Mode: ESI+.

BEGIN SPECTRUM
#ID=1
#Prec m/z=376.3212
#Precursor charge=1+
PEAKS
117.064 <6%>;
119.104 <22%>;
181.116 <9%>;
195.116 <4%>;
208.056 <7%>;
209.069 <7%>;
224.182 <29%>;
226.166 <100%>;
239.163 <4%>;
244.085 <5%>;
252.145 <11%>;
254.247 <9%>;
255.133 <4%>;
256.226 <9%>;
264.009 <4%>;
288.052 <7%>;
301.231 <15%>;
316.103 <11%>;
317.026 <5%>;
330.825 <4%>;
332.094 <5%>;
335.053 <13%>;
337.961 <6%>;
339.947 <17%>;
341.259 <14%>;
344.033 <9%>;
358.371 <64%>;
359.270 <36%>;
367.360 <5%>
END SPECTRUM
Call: Ion formula probably C24H42NO2+. RT 7.6 min.

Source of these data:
Organism or sample type: Homo sapiens
Acquired on: LTQ Orbitrap Velos
Material: cultured lung cells, lipid extract
Time: 0 h
Strain: Calu-3
Extract: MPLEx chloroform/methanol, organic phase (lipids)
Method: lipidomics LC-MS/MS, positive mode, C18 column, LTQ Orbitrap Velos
Treatment: pandemic H1N1 influenza virus (Cal04)
Data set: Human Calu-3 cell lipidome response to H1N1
Keywords: omics, lipidomics, H7N9
